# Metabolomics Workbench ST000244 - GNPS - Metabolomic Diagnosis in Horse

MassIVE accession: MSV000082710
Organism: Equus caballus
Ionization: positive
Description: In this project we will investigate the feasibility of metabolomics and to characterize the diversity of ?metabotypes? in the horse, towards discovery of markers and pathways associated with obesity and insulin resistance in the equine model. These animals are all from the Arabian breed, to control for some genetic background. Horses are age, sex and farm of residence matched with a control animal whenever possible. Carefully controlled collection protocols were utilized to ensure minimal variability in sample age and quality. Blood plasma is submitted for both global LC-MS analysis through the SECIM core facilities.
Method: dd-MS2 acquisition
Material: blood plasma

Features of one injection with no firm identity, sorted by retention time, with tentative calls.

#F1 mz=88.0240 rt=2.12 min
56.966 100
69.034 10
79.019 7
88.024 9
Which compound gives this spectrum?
Unknown.

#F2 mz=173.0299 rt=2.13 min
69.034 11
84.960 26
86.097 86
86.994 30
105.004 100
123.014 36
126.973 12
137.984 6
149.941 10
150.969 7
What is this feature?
Unknown.

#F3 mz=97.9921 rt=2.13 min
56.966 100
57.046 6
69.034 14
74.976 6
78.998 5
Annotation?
Unknown.

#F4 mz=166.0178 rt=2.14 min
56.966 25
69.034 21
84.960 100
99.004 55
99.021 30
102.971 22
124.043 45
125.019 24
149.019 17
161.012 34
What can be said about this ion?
Low-mass fragments fit 69.034 C4H5O+.

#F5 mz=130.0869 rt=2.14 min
71.050 11 C4H7O+
74.025 100 C2H4NO2+
84.045 14 C4H6NO+
84.082 46 C5H10N+
84.960 42
88.076 16 C4H10NO+
88.953 9
97.008 9
102.971 11
130.087 15 C6H12NO2+ precursor
Best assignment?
Likely formula C6H11NO2 ([M+H]+, ion C6H12NO2+). Likely class: Carboxylic acids and derivatives.

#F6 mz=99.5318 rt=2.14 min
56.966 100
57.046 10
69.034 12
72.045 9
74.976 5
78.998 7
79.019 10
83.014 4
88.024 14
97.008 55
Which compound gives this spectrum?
Not annotated.

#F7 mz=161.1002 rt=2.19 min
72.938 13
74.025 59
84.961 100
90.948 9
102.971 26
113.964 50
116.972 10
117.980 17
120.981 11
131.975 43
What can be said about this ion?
Best ion formula, uncertain: C7H14NO3+. What was isolated is the M+1 isotope of that ion.

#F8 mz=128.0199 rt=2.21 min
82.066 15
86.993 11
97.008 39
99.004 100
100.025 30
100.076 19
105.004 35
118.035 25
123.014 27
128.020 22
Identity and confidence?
Likely magnesium adduct ion: MgC3H6NO3+.

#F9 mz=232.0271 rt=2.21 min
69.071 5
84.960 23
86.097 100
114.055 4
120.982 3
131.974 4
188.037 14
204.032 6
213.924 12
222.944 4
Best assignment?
Neutral losses: CO2 to 188.037.

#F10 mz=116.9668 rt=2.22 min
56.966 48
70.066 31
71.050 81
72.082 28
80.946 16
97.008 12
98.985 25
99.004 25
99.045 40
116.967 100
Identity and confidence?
Neutral losses: 2 H2O to 80.946.

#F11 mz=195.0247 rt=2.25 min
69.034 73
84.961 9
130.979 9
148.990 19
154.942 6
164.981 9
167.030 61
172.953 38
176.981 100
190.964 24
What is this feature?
Neutral losses: CO to 167.030. Low-mass fragments fit 69.034 C4H5O+.

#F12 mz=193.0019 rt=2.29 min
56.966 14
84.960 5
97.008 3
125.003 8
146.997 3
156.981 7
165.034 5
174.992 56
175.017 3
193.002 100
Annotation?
Likely calcium adduct ion: CaC5H8NO3Na+.

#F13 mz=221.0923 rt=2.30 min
56.966 13
130.065 28 C9H8N+
132.045 16 C8H6NO+
157.076 18 C10H9N2+
158.060 57 C10H8NO+
174.992 57
175.087 100 C10H11N2O+
176.090 10
191.972 8
193.002 88
What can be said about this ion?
Likely formula C11H12N2O3 ([M+H]+, ion C11H13N2O3+).
Ranked candidates for C11H12N2O3 [M+H]+: Oxindolylalanine, NC(CC1C(=O)Nc2ccccc21)C(=O)O, p=0.14; 2-hydroxy-tryptophan, NC(Cc1c(O)[nH]c2ccccc12)C(=O)O, p=0.12; none of these, p=0.74

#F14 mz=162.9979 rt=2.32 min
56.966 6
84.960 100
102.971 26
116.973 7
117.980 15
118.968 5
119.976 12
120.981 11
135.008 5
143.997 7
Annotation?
Likely inorganic or metal-containing ion.

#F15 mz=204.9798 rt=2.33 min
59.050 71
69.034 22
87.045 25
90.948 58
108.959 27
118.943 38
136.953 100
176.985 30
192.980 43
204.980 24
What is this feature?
Likely inorganic or metal-containing ion.

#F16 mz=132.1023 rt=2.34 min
56.966 14
69.034 8 C4H5O+
69.071 13 C5H9+
72.938 23
86.097 100 C5H12N+
87.100 5
90.948 9
99.021 15
108.026 8
113.964 8
Best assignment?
Tentatively Isoleucine, CCC(C)C(N)C(=O)O or a related isomer (C6H13NO2, [M+H]+). Likely class: Carboxylic acids and derivatives.
Ranked candidates for C6H13NO2 [M+H]+: Isoleucine, CCC(C)C(N)C(=O)O, p=0.59; Leucine, CC(C)CC(N)C(=O)O, p=0.06; none of these, p=0.35

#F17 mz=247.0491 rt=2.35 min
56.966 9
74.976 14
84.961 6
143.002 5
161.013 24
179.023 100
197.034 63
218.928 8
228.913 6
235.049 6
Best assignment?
Likely metal adduct ion.

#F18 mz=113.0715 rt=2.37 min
56.966 10
67.055 5
68.050 6 C4H6N+
70.066 100 C4H8N+
71.050 5 C4H7O+
72.938 29
86.061 6 C4H8NO+
90.948 17
96.045 6 C5H6NO+
108.959 5
Which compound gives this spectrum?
Best ion formula, uncertain: C5H9N2O+.
Ranked candidates for C5H8N2O [M+H]+: 4,5-dimethyl-1,5-dihydroimidazol-2-one, CC1=NC(=O)NC1C, p=0.17; 4-methyl-3,4-dihydro-1H-pyrimidin-2-one, CC1C=CNC(=O)N1, p=0.03; none of these, p=0.80

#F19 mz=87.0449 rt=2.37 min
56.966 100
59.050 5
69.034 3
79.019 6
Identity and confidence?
Low-mass fragments fit 59.050 C3H7O+.

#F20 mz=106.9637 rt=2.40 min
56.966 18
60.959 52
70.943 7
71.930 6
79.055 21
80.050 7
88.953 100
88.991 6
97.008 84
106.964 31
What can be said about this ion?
Neutral losses: H2O to 88.953, CH2O2 to 60.959.

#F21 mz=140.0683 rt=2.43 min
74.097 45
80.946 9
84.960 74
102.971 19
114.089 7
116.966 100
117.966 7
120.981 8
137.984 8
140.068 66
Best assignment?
Best ion formula, uncertain: C5H11NNaO2+. This ion alone may not settle the call. Some main peaks are unassigned, so the spectrum may be mixed.

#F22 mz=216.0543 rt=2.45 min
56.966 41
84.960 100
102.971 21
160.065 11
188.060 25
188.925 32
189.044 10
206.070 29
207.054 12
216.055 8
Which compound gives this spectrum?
Likely calcium adduct ion: CaC7H14NO4+.

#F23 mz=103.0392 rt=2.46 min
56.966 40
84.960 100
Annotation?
Likely formula C4H6O3 ([M+H]+, ion C4H7O3+). Some main peaks are unassigned, so the spectrum may be mixed.

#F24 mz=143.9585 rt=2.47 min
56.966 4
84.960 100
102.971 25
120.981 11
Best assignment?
Likely inorganic or metal-containing ion.

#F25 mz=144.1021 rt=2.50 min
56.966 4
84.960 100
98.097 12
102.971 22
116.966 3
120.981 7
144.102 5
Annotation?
The ion is C7H14NO2+. Some main peaks are unassigned, so the spectrum may be mixed.

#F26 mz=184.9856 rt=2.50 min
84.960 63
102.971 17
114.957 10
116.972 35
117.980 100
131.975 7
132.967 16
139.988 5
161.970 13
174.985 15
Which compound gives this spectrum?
Likely inorganic or metal-containing ion.

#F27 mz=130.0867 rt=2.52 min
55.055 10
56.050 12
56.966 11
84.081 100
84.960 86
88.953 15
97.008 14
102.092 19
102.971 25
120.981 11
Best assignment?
The ion is C6H12NO2+. May be an in-source fragment. Some main peaks are unassigned, so the spectrum may be mixed.

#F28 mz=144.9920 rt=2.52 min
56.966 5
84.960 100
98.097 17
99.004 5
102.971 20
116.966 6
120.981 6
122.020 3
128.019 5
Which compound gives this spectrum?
Likely inorganic or metal-containing ion.

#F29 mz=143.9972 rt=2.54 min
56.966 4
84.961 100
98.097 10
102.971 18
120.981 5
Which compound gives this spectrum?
Likely inorganic or metal-containing ion.

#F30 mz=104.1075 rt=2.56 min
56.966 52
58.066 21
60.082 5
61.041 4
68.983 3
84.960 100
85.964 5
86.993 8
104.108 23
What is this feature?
Best ion formula, uncertain: C5H14NO+. Some main peaks are unassigned, so the spectrum may be mixed.
